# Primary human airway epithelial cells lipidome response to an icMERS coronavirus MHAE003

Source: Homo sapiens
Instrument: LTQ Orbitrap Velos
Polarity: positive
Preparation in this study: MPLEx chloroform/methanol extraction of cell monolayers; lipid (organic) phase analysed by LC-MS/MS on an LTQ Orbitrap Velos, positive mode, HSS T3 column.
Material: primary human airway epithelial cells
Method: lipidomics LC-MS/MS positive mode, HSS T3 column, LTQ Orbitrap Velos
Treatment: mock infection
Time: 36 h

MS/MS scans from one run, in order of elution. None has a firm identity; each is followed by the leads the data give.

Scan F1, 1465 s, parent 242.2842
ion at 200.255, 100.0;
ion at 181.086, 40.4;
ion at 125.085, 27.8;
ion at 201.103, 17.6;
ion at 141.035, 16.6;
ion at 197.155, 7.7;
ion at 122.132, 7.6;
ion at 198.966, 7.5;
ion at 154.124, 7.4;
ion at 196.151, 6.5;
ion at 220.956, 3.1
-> Ion formula probably C16H36N+. Some main peaks are unassigned, so the spectrum may be mixed.

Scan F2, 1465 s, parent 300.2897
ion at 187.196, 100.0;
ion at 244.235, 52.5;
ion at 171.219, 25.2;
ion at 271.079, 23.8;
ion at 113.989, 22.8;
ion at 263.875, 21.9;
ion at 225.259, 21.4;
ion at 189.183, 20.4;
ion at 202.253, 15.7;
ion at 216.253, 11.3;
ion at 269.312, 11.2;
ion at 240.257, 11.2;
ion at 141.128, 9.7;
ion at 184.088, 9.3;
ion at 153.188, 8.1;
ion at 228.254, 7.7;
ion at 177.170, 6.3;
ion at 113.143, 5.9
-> Ion formula probably C18H38NO2+. Some main peaks are unassigned, so the spectrum may be mixed.

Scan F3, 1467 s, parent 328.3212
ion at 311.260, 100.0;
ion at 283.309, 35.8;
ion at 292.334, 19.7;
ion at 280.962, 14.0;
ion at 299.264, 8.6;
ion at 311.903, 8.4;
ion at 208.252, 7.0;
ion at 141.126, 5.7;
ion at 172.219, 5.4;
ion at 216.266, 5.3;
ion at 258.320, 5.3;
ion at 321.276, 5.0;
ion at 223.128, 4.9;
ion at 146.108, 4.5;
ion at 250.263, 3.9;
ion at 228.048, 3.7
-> Ion formula probably C20H42NO2+. Some main peaks are unassigned, so the spectrum may be mixed.

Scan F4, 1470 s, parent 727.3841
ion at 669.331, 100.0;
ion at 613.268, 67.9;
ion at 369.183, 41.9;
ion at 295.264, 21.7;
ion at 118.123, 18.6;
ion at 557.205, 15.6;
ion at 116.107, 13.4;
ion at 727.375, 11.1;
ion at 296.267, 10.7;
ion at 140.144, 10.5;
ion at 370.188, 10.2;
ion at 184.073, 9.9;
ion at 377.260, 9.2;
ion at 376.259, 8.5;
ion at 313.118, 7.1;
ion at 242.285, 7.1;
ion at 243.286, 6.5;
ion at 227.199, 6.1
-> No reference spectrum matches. Formula: undetermined. Fragments with one fitting formula: 140.144 C9H18N+, 118.123 C6H16NO+.

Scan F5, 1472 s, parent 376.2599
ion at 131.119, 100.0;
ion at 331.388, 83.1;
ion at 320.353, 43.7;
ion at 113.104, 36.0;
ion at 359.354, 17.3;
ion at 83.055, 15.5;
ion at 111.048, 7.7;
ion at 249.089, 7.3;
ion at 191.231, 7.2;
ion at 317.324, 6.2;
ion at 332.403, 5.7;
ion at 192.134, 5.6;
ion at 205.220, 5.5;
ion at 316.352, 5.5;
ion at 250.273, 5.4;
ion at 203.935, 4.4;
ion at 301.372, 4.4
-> Ion formula probably C21H34N3O3+. This scan alone may not settle the call.

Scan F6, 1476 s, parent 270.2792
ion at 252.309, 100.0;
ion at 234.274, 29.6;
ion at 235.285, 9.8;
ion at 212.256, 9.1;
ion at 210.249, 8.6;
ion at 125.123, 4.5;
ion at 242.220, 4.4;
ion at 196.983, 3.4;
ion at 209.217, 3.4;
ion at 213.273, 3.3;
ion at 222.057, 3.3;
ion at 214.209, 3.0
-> Ion formula probably C17H36NO+. This scan alone may not settle the call. Some main peaks are unassigned, so the spectrum may be mixed.

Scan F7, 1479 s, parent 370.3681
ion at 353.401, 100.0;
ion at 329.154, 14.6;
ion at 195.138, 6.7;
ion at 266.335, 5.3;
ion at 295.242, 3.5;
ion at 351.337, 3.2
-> Ion formula probably C23H48NO2+. This scan alone may not settle the call. Some main peaks are unassigned, so the spectrum may be mixed.

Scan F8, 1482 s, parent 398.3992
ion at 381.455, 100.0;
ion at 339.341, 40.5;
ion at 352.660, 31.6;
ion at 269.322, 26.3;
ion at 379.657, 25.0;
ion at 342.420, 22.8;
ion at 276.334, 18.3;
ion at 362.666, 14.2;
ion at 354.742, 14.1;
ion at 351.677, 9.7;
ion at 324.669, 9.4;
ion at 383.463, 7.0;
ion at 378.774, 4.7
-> Ion formula probably C25H52NO2+. This scan alone may not settle the call. Some main peaks are unassigned, so the spectrum may be mixed.

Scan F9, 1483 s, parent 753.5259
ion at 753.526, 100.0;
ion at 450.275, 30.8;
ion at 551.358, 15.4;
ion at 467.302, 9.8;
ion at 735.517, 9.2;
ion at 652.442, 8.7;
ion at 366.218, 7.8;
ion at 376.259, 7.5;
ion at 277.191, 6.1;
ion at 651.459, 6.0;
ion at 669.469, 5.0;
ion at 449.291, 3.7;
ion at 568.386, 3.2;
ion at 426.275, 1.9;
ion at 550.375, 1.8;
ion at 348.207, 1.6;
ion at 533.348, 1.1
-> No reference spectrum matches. Ranked ion formulas (unconfirmed): C41H73N2O10+ 0.09. Neutral losses: H2O to 735.517.

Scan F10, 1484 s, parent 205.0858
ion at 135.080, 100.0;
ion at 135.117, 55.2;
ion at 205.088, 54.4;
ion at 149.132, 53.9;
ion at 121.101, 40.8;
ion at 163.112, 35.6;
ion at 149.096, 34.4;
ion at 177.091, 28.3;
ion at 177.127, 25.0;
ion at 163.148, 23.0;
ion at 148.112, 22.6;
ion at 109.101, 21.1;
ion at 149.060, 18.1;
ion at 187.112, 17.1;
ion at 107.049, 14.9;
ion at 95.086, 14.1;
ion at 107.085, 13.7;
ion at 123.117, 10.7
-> The ion is C12H13O3+.

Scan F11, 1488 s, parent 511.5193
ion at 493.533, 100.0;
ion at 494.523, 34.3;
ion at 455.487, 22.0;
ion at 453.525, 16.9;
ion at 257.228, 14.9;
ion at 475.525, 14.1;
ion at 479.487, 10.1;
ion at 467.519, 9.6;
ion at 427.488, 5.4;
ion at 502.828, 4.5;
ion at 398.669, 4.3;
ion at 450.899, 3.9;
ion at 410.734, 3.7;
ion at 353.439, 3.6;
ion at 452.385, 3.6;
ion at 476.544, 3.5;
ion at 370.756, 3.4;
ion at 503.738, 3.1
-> Ion formula probably C32H67N2O2+. This scan alone may not settle the call.

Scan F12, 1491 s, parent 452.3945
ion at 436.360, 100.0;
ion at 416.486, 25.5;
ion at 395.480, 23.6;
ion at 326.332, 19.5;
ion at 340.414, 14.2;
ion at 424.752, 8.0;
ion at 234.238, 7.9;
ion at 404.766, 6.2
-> Ion formula probably C24H54NO6+. This scan alone may not settle the call.

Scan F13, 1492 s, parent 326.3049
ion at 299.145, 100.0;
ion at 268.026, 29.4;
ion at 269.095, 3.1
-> The ion is C20H40NO2+. Some main peaks are unassigned, so the spectrum may be mixed.

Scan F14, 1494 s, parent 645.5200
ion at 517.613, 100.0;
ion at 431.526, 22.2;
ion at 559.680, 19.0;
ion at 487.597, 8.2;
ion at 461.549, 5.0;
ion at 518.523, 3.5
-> Likely inorganic or metal-containing ion.

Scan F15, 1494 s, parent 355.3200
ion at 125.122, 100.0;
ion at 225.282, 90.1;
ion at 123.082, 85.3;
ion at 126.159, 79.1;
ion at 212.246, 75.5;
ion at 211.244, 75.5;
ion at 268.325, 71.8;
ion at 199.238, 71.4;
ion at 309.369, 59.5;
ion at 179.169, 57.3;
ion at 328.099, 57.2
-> Ion formula probably C22H43O3+. This scan alone may not settle the call. Some main peaks are unassigned, so the spectrum may be mixed.

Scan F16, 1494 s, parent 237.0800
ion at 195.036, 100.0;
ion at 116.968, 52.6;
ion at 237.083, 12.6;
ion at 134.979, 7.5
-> Likely calcium adduct ion: CaC8H21O3S+.

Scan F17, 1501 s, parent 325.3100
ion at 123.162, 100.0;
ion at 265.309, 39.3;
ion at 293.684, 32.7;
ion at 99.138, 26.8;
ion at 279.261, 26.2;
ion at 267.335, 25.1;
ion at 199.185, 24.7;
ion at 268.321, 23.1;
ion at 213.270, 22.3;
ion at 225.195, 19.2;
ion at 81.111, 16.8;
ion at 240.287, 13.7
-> The ion is C21H41O2+. This scan alone may not settle the call. Some main peaks are unassigned, so the spectrum may be mixed.

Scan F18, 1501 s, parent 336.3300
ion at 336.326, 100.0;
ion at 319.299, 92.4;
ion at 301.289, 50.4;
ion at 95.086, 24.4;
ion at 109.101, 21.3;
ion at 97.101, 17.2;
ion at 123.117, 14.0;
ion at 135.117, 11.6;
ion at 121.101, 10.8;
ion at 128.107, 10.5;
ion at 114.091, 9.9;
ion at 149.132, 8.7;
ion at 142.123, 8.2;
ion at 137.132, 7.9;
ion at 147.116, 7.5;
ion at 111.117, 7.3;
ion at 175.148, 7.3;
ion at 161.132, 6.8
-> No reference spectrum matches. Formula: undetermined. Fragments with one fitting formula: 135.117 C10H15+, 123.117 C9H15+, 121.101 C9H13+, 111.117 C8H15+, 109.101 C8H13+, 97.101 C7H13+, 95.086 C7H11+.

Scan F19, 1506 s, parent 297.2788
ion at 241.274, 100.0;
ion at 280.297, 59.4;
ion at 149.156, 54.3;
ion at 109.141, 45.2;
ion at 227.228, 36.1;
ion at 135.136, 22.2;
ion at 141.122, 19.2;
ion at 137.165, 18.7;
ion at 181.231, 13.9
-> The ion is C19H37O2+. This scan alone may not settle the call. Some main peaks are unassigned, so the spectrum may be mixed.

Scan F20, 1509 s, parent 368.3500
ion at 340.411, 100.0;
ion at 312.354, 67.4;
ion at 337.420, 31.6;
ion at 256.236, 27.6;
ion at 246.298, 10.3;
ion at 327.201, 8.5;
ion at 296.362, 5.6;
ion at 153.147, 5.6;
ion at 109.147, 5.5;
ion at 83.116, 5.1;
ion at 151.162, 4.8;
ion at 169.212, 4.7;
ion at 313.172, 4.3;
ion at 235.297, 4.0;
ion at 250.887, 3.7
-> Ion formula probably C23H46NO2+. This scan alone may not settle the call. Some main peaks are unassigned, so the spectrum may be mixed.

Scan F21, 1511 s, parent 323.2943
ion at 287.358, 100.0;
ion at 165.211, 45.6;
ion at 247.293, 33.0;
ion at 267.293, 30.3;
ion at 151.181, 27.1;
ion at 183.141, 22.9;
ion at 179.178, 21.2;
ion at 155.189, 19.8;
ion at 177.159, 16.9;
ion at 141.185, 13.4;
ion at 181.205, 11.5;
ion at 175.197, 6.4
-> Ion formula probably C21H39O2+. This scan alone may not settle the call. Some main peaks are unassigned, so the spectrum may be mixed.

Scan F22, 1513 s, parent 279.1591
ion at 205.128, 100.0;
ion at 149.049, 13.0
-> The ion is C16H23O4+. This scan alone may not settle the call. Some main peaks are unassigned, so the spectrum may be mixed.

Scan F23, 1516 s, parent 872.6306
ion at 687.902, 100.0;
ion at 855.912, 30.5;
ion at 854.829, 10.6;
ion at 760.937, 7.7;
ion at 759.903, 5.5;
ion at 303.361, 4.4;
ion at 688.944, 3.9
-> Ion formula probably C44H90NO15+. This scan alone may not settle the call. Some main peaks are unassigned, so the spectrum may be mixed.

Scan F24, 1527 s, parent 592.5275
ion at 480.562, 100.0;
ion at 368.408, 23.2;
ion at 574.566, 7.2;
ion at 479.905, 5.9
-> Likely inorganic or metal-containing ion. This scan alone may not settle the call.

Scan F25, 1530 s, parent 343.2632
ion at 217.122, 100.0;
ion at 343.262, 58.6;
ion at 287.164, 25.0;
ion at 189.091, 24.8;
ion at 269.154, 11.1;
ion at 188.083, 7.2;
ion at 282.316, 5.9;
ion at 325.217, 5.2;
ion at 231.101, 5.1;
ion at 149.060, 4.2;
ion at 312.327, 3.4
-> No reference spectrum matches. Ranked ion formulas (unconfirmed): C23H35O2+ 0.31.
